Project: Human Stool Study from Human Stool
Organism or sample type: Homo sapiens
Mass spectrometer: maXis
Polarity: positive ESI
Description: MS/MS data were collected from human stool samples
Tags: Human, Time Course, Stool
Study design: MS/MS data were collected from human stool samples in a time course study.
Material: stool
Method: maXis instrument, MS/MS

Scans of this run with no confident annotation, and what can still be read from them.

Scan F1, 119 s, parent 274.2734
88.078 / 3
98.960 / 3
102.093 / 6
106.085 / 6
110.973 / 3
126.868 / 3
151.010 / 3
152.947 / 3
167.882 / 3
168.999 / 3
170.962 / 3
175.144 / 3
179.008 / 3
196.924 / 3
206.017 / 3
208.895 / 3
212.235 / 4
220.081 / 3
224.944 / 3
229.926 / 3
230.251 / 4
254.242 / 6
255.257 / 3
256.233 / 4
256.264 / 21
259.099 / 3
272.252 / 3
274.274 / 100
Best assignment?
Tentative composition C16H36NO2+.

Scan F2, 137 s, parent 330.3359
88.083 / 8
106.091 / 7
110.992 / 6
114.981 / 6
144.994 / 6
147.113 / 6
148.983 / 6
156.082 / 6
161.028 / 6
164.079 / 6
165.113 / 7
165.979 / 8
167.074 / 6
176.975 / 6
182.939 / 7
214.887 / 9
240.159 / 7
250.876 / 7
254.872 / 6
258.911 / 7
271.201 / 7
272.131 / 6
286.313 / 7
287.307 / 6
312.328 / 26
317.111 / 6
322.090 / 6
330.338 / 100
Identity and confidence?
Tentative composition C20H44NO2+.

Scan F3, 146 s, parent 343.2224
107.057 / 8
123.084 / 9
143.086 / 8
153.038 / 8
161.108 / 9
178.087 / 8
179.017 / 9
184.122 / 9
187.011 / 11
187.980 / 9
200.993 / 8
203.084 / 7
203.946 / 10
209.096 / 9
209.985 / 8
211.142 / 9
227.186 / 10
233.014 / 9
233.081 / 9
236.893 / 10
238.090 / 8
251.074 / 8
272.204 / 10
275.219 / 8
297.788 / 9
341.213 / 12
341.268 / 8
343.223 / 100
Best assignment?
Tentative composition C20H32NaO3+. Another ion of the same compound would help confirm this.

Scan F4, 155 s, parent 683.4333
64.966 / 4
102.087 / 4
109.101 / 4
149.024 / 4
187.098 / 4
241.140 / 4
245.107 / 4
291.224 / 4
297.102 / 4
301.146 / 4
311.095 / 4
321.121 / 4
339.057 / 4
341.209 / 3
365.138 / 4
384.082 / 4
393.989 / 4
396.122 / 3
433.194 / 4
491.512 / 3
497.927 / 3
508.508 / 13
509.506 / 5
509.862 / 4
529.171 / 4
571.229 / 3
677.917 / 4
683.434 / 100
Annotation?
Tentative composition C35H64NaO11+. Another ion of the same compound would help confirm this.

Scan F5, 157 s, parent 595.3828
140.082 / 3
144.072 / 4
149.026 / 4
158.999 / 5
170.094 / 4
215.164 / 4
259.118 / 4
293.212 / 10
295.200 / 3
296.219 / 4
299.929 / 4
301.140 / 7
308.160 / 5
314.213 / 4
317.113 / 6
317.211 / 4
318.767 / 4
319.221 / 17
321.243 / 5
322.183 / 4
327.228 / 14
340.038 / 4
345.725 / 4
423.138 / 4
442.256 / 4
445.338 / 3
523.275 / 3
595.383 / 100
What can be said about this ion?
Tentative composition C31H56NaO9+. Another ion of the same compound would help confirm this.

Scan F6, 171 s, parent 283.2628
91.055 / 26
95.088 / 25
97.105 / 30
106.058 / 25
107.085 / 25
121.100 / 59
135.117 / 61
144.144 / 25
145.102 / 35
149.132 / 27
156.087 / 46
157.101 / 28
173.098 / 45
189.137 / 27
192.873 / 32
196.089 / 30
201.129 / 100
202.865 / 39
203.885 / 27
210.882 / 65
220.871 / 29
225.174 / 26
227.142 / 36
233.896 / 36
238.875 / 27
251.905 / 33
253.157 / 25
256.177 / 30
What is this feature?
Tentative composition C18H35O2+. A better scan would help confirm this. Some main peaks are unassigned, so the spectrum may be mixed.

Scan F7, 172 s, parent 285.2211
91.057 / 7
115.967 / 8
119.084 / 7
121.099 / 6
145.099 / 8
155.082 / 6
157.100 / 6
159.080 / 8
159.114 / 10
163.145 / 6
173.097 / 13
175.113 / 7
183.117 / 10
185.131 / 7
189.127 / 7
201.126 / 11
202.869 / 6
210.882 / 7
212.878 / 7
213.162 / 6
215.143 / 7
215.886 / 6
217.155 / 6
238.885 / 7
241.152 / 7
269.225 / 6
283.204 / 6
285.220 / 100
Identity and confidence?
Tentative composition C20H29O+.

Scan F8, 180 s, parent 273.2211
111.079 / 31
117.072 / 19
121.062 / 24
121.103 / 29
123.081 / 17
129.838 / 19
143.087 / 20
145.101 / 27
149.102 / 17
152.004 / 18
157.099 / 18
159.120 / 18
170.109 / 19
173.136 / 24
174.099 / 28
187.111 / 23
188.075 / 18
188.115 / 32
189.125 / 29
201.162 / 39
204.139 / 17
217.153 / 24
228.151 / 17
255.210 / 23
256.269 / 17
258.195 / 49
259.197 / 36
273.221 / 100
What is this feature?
Tentative composition C19H29O+. Some main peaks are unassigned, so the spectrum may be mixed.

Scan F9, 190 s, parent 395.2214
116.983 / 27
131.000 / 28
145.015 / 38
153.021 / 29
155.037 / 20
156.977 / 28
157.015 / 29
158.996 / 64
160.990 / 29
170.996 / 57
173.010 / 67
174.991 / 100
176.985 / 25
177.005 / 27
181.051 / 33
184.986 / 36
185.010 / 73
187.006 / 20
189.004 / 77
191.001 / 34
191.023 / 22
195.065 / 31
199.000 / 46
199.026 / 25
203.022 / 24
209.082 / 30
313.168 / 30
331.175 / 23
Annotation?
Likely metal adduct ion. A better scan would help confirm this.

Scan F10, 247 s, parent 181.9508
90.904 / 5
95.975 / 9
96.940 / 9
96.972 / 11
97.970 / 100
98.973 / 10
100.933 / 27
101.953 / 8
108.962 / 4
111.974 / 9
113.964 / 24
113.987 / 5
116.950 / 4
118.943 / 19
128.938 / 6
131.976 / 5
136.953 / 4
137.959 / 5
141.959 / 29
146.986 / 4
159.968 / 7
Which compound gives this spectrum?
Likely inorganic or metal-containing ion.

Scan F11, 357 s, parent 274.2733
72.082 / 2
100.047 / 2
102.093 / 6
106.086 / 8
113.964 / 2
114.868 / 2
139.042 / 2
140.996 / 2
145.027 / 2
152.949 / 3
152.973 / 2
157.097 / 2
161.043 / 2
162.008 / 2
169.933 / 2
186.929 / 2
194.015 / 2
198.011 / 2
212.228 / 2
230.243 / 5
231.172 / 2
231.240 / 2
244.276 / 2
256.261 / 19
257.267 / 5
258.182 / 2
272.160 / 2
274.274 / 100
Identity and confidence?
Tentative composition C16H36NO2+.

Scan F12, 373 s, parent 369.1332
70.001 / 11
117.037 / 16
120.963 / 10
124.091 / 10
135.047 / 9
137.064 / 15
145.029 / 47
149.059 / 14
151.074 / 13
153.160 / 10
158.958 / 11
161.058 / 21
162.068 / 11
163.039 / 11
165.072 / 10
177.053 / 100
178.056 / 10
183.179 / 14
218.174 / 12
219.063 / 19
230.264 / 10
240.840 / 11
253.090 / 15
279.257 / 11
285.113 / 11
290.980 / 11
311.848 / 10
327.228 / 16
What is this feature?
[M+H]+ of C21H20O6; a weak lead is curcumin, COc1cc(C=CC(=O)CC(=O)C=Cc2ccc(O)c(OC)c2)ccc1O or something close to it.
Peaks: m/z 285.113 C17H17O4+ loss of C4H4O2 | m/z 219.063 C12H11O4+ | m/z 177.053 C10H9O3+ | m/z 165.072 C13H9+ | m/z 163.039 C9H7O3+ | m/z 161.058 C10H9O2+ | m/z 151.074 C9H11O2+ | m/z 149.059 C9H9O2+ | m/z 145.029 C9H5O2+
Possible structures for C21H20O6 [M+H]+ (probability): curcumin, COc1cc(C=CC(=O)CC(=O)C=Cc2ccc(O)c(OC)c2)ccc1O (0.13) | COc1ccc(C=CC(=O)CC(=O)C=Cc2cccc(O)c2OC)cc1O (0.09) | COc1ccc(C=CC(=O)CC(=O)C=Cc2ccc(O)c(OC)c2)cc1O (0.08) | COc1cc(C=CC(=O)CC(=O)C=Cc2cccc(O)c2OC)ccc1O (0.06) | COc1ccc(O)c(C=CC(=O)CC(=O)C=Cc2ccc(O)c(OC)c2)c1 (0.05) | other (0.59)

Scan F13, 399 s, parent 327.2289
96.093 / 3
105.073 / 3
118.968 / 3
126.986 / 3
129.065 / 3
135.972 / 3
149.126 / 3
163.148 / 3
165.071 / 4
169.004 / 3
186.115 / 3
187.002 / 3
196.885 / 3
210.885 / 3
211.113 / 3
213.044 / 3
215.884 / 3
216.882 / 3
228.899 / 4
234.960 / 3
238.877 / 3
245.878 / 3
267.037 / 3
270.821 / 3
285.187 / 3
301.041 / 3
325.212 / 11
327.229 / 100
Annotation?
Tentative composition C20H32NaO2+. Another ion of the same compound would help confirm this.

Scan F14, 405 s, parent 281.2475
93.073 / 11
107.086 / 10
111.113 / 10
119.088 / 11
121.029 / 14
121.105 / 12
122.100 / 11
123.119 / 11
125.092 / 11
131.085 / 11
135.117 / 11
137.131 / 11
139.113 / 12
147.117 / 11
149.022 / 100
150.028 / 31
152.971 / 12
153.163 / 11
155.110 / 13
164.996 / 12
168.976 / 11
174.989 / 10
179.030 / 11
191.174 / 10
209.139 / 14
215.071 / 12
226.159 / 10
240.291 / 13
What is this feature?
By mass alone: 153.163 C11H21+, 135.117 C10H15+.

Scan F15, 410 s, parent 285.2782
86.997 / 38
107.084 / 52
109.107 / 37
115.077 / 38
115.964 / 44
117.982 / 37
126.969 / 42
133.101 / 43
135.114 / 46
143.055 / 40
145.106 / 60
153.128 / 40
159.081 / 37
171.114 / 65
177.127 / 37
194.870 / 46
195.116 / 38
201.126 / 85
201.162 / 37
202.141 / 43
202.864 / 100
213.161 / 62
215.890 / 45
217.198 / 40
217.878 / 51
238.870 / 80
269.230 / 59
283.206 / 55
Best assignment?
Tentative composition C18H37O2+. A better scan would help confirm this. Some main peaks are unassigned, so the spectrum may be mixed.

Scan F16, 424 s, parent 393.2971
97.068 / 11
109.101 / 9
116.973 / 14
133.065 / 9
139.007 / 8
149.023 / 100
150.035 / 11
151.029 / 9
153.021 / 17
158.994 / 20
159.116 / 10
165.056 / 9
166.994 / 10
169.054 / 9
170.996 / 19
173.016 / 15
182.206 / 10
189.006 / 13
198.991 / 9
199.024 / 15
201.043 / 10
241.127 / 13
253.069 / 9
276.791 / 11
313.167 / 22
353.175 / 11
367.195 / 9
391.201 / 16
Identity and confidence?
Tentative composition C22H42NaO4+. A better scan would help confirm this. Some main peaks are unassigned, so the spectrum may be mixed.

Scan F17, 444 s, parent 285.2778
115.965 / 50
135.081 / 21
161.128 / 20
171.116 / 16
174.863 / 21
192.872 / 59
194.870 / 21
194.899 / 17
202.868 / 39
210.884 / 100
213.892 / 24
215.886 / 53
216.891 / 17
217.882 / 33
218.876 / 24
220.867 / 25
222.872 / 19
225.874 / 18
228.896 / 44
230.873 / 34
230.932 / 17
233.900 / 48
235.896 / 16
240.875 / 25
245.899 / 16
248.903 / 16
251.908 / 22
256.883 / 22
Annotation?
Likely inorganic or metal-containing ion. A better scan would help confirm this.

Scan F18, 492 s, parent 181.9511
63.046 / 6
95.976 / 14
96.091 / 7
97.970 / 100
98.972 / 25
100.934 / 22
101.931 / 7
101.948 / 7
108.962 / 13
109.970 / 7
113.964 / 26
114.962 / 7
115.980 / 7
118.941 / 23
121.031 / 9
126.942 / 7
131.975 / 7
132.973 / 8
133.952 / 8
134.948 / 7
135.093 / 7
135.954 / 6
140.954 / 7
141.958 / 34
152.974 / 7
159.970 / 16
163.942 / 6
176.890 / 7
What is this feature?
Likely inorganic or metal-containing ion.

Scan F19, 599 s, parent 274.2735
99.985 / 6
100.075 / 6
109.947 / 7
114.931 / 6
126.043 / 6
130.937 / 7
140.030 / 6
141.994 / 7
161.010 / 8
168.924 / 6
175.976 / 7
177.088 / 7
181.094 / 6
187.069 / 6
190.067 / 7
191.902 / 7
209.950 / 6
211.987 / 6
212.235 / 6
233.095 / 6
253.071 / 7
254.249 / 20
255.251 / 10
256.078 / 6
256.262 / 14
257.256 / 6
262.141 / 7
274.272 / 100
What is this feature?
Tentative composition C16H36NO2+.
